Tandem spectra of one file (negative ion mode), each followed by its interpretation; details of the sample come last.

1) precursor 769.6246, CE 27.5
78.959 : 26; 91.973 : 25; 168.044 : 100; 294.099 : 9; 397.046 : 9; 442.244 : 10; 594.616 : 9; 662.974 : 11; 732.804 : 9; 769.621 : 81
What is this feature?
A weak lead: SM 39:2;O2, C44H87N2O6P, [M-H]-. Confidence 0.61. tR 13.4 min.
Assigned peaks: 78.959: O3P- | 168.044: C4H11NO4P- | 769.621: precursor

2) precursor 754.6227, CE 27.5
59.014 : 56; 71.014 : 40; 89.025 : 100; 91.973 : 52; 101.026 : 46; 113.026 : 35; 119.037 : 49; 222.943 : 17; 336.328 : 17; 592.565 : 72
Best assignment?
A weak lead: HexCer 38:1;O2, C44H85NO8, [M-H]-. This scan alone may not settle the call. Confidence 0.68. tR 13.4 min.
Assigned peaks: 59.014: C2H3O2- | 71.014: C3H3O2- | 89.025: C3H5O3- | 336.328: C22H42NO- | 592.565: C42H72O-•

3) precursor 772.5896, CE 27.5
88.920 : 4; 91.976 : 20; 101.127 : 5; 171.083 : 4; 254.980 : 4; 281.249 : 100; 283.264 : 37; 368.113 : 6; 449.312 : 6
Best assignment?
Likely the lipid PE 38:1 (C43H84NO8P, [M-H]-). This scan alone may not settle the call. Confidence 0.79. tR 13.5 min.
Assigned peaks: 171.083: C12H11O- | 281.249: C18H33O2- | 283.264: C18H35O2-

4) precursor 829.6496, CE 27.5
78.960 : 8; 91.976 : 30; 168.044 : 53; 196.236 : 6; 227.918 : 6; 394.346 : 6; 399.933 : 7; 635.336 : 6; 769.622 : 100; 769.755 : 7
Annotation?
Likely the lipid SM 40:2;O2 (C45H89N2O6P, [M+HCOO]-). Confidence 0.86. tR 13.6 min.
Assigned peaks: 78.960: O3P- | 168.044: C4H11NO4P- | 394.346: C21H49NO3P- | 769.622: C44H86N2O6P- loss of C2H4O2

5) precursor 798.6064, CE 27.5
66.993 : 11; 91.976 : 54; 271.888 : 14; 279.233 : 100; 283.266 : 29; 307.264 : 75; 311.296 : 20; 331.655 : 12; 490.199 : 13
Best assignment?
C45H85NO8P-; most likely C45H86NO8P as [M-H]-. No structure assigned. Likely class: Glycerophospholipids. This scan alone may not settle the call. Confidence 0.89. tR 13.6 min.
Ranked candidates for C45H86NO8P [M-H]-: 0.21 CCCCCC=CCC=CCCCCCCCCCC(=O)OCC(COP(=O)(O)OCCN(C)C)OC(=O)CCCCCCCCCCCCCCCCC | 0.16 CCCCCC=CCC=CCCCCCCCCCC(=O)OC(COC(=O)CCCCCCCCCCCCCCCCC)COP(=O)(O)OCCN(C)C | 0.63 not listed
Assigned peaks: 279.233: C18H31O2- | 283.266: C18H35O2- | 307.264: C20H35O2- | 311.296: C20H39O2-

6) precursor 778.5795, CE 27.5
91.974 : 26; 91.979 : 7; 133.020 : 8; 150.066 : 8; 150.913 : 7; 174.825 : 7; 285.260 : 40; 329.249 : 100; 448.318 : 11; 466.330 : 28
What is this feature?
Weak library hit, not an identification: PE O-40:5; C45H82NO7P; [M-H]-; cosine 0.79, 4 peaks. tR 13.7 min.

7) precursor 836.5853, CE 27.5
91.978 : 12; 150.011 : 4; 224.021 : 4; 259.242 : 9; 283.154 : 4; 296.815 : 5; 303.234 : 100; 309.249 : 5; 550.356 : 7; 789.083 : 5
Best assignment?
C47H83NO9P-; most likely C46H82NO7P as [M+HCOO]-. No structure assigned. Likely class: Glycerophospholipids. This scan alone may not settle the call. Confidence 0.77. tR 13.8 min.
Assigned peaks: 259.242: C19H31- | 303.234: C20H31O2- | 550.356: C27H53NO8P-

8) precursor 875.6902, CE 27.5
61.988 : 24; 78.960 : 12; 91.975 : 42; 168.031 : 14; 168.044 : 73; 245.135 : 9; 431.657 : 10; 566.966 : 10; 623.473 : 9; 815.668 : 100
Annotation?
Ion formula probably C48H96N2O9P-. This scan alone may not settle the call. Confidence 0.83. tR 13.8 min.
Assigned peaks: 78.960: O3P- | 168.031: C7H6NO4- | 168.044: C4H11NO4P- | 245.135: C19H17- | 815.668: C46H92N2O7P- loss of C2H4O2

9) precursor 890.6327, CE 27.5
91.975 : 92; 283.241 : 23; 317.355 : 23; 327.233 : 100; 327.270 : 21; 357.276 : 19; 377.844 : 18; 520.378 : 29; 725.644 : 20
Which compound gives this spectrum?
A weak lead: PC O-42:7, C50H88NO7P, [M+HCOO]-. This scan alone may not settle the call. Confidence 0.61. tR 13.8 min.
Assigned peaks: 327.270: C23H35O- | 520.378: C27H55NO6P-

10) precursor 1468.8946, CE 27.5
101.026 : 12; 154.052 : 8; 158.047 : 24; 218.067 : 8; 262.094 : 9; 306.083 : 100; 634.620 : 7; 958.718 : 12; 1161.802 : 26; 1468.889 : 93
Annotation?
Small ions: 154.052 C7H8NO3-, 101.026 C4H5O3-. tR 13.9 min.

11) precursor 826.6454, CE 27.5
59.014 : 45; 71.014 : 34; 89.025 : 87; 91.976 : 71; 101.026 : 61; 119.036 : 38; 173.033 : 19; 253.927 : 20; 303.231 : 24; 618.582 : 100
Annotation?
Ion formula probably C47H88NO10-. This ion alone may not settle the call. Confidence 0.74. tR 13.9 min.
Assigned peaks: 59.014: C2H3O2- | 71.014: C3H3O2- | 89.025: C3H5O3- | 101.026: C4H5O3- | 119.036: C4H7O4- | 173.033: C6H7NO5-• | 618.582: C40H76NO3-

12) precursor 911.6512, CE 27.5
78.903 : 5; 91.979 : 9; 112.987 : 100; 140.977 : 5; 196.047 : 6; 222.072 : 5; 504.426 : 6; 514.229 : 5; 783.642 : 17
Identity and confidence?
Ion formula probably C48H93N2NaO10P-. This ion alone may not settle the call. Confidence 0.77. tR 13.9 min.
Assigned peaks: 112.987: C2H2NaO4- | 196.047: C5H10NO7- | 504.426: C28H58NO6-

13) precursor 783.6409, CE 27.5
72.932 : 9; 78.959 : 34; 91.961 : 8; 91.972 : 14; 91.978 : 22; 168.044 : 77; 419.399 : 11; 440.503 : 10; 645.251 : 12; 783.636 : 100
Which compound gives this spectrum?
Ion formula probably C45H88N2O6P-. This ion alone may not settle the call. Confidence 0.55. tR 13.9 min.
Assigned peaks: 78.959: O3P- | 168.044: C4H11NO4P- | 783.636: precursor

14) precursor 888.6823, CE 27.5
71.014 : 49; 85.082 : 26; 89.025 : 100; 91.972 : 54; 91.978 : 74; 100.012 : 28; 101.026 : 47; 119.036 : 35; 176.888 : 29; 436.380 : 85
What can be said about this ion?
Ion formula probably C49H94NO12-. This scan alone may not settle the call. Confidence 0.70. tR 14.0 min.
Assigned peaks: 71.014: C3H3O2- | 89.025: C3H5O3- | 101.026: C4H5O3- | 119.036: C4H7O4- | 436.380: C27H50NO3-

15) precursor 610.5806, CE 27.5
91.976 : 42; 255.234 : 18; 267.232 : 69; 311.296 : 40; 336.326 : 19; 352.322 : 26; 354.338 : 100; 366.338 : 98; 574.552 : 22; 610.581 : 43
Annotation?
Ion formula probably C38H76NO4-. This ion alone may not settle the call. Confidence 0.52. tR 14.0 min.
Assigned peaks: 255.234: C16H31O2- | 267.232: C17H31O2- | 311.296: C20H39O2- | 352.322: C22H42NO2- | 354.338: C22H44NO2- | 366.338: C23H44NO2- | 610.581: precursor

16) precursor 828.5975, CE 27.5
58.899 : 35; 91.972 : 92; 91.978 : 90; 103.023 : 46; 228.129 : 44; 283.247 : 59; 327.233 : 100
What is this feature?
Ion formula probably C49H83NO7P-. This scan alone may not settle the call. Some main peaks are unassigned, so the spectrum may be mixed. tR 14.1 min.

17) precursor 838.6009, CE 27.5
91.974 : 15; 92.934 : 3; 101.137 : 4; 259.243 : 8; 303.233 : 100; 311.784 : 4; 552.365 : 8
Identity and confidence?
C47H85NO9P-; most likely C46H84NO7P as [M+HCOO]-. No structure assigned. Likely class: Glycerophospholipids. Confidence 0.72. tR 14.3 min.
Assigned peaks: 259.243: C19H31- | 303.233: C20H31O2-

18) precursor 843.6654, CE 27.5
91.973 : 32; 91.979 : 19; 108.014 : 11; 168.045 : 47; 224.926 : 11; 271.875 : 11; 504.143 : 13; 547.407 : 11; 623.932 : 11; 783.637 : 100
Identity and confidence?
Likely the lipid SM 41:2;O2 (C46H91N2O6P, [M+HCOO]-). This scan alone may not settle the call. Confidence 0.79. tR 14.3 min.
Assigned peaks: 168.045: C4H11NO4P- | 783.637: C45H88N2O6P- loss of C2H4O2

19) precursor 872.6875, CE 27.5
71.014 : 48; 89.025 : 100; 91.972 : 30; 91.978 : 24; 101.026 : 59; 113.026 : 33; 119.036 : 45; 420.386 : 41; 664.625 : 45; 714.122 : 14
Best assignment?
Ion formula probably C49H94NO11-. Confidence 0.75. tR 14.4 min.
Assigned peaks: 71.014: C3H3O2- | 89.025: C3H5O3- | 101.026: C4H5O3- | 119.036: C4H7O4- | 420.386: C27H50NO2- | 664.625: C42H82NO4-

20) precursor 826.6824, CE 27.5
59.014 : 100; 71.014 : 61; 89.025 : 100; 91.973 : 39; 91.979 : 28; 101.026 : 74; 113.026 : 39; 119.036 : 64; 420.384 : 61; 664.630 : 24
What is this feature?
Likely the lipid HexCer 42:1;O3 (C48H93NO9, [M-H]-). This scan alone may not settle the call. Confidence 0.86. tR 14.4 min.
Assigned peaks: 59.014: C2H3O2- | 71.014: C3H3O2- | 89.025: C3H5O3- | 101.026: C4H5O3- | 119.036: C4H7O4- | 420.384: C27H50NO2- | 664.630: C42H82NO4-

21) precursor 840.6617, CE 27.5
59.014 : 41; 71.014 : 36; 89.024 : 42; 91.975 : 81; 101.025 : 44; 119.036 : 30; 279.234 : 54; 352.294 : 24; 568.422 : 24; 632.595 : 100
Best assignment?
Ion formula probably C48H90NO10-. Confidence 0.65. tR 14.4 min.
Assigned peaks: 59.014: C2H3O2- | 71.014: C3H3O2- | 89.024: C3H5O3- | 101.025: C4H5O3- | 119.036: C4H7O4- | 279.234: C18H31O2- | 632.595: C45H76O-•

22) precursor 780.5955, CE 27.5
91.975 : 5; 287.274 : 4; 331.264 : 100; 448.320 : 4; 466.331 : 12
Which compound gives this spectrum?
Likely the lipid PE O-40:4 (C45H84NO7P, [M-H]-). Confidence 0.80. tR 14.5 min.
Assigned peaks: 287.274: C21H35- | 331.264: C22H35O2- | 466.331: C23H49NO6P-

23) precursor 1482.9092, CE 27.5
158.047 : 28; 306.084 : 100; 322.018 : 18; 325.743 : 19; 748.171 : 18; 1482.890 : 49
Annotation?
Ion formula probably C73H132N3O27-. Likely class: Sphingolipids. This scan alone may not settle the call. Confidence 0.71. tR 14.5 min.
Ranked candidates for C73H133N3O27 [M-H]-: 0.14 CCCCCCCCCCCCCC=CC(O)C(COC1OC(CO)C(OC2OC(CO)C(OC3OC(CO)C(O)C(O)C3NC(C)=O)C(OC3(C(=O)O)CC(O)C(NC(=O)CO)C(C(O)C(O)CO)O3)C2O)C(O)C1O)NC(=O)CCCCCCCCCCCCCCCCCCCCCCC | 0.03 GM2 t18:0/24:1, CCCCCCCCC=CCCCCCCCCCCCCCC(=O)NC(COC1OC(CO)C(OC2OC(CO)C(OC3OC(CO)C(O)C(O)C3NC(C)=O)C(OC3(C(=O)O)CC(O)C(NC(C)=O)C(C(O)C(O)CO)O3)C2O)C(O)C1O)C(O)C(O)CCCCCCCCCCCCCC | 0.83 not listed
Assigned peaks: 158.047: C6H8NO4- | 306.084: C11H16NO9-

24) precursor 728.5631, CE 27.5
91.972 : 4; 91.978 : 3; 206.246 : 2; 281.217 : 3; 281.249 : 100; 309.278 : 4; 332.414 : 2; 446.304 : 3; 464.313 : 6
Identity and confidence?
Ion formula probably C41H79NO7P-. Likely class: Glycerophospholipids. Confidence 0.66. tR 14.5 min.
Assigned peaks: 281.249: C18H33O2-

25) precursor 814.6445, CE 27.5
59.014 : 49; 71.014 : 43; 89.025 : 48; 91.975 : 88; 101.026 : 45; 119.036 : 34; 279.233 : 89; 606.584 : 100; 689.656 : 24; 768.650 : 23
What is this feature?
Ion formula probably C46H88NO10-. This ion alone may not settle the call. Confidence 0.86. tR 14.5 min.
Assigned peaks: 59.014: C2H3O2- | 71.014: C3H3O2- | 89.025: C3H5O3- | 101.026: C4H5O3- | 119.036: C4H7O4- | 279.233: C18H31O2- | 606.584: C39H76NO3-

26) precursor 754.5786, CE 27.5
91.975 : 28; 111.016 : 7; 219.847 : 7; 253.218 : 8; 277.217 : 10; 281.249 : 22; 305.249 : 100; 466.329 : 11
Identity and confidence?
C43H81NO7P-; most likely C43H82NO7P as [M-H]-. No structure assigned. This scan alone may not settle the call. Confidence 0.89. tR 14.5 min.
Assigned peaks: 253.218: C16H29O2- | 277.217: C18H29O2- | 281.249: C18H33O2- | 305.249: C20H33O2- | 466.329: C23H49NO6P-

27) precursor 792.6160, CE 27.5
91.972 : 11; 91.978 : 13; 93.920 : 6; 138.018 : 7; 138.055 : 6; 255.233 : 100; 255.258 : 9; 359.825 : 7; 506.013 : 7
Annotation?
A weak lead: PC O-33:0, C41H84NO7P, [M+CH3COO]-. Confidence 0.59. tR 14.6 min.
Assigned peaks: 255.233: C16H31O2-

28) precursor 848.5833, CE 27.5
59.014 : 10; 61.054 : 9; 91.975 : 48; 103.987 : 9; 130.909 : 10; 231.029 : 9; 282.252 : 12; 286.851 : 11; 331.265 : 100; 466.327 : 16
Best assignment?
Small ions: 59.014 C2H3O2-. tR 14.6 min.

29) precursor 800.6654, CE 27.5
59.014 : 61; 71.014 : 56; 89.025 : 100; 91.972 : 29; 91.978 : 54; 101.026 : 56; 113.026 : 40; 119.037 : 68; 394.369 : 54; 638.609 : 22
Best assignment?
A weak lead: HexCer 40:0;O3, C46H91NO9, [M-H]-. Confidence 0.64. tR 14.6 min.
Assigned peaks: 59.014: C2H3O2- | 71.014: C3H3O2- | 89.025: C3H5O3- | 101.026: C4H5O3- | 394.369: C25H48NO2- | 638.609: C40H80NO4-

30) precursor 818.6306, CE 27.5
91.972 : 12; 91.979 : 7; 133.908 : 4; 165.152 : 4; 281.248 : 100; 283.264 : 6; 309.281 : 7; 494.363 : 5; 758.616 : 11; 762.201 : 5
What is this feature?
A weak lead: PC O-36:1, C44H88NO7P, [M+HCOO]-. Confidence 0.59. tR 14.6 min.
Assigned peaks: 281.248: C18H33O2- | 283.264: C18H35O2- | 309.281: C20H37O2- | 494.363: C25H53NO6P-

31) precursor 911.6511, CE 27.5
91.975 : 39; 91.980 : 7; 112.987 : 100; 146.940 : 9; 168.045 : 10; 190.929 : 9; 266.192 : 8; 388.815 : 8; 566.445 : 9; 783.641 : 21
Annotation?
Likely the lipid SM 41:2;O2 (C46H91N2O6P, [M+CF3COO]-). This ion alone may not settle the call. Confidence 0.70. tR 14.7 min.
Assigned peaks: 112.987: C2F3O2-

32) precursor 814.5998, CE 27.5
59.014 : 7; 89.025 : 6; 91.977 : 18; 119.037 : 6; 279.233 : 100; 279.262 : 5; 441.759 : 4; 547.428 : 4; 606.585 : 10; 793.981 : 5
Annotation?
Small ions: 89.025 C3H5O3-, 59.014 C2H3O2-. tR 14.7 min.

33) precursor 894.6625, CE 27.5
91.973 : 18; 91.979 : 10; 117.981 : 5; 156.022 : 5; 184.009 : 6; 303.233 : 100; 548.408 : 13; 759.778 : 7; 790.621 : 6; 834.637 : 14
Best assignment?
C51H93NO9P-; most likely C50H92NO7P as [M+HCOO]-. No structure assigned. Likely class: Glycerophospholipids. Confidence 0.87. tR 14.7 min.
Assigned peaks: 303.233: C20H31O2- | 548.408: C29H59NO6P- | 834.637: C49H89NO7P- loss of C2H4O2

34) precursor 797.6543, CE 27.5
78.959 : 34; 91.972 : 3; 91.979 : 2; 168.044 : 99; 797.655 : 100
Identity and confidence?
Likely the lipid SM 41:2;O2 (C46H91N2O6P, [M-H]-). Confidence 0.85. tR 14.8 min.
Assigned peaks: 78.959: O3P- | 168.044: C4H11NO4P- | 797.655: precursor

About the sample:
Acquired on: Thermo Q Exactive Orbitrap
Study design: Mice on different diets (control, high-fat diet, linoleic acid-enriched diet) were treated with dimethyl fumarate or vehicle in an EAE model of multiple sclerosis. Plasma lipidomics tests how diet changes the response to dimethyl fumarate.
Run type: pooled QC
Sample: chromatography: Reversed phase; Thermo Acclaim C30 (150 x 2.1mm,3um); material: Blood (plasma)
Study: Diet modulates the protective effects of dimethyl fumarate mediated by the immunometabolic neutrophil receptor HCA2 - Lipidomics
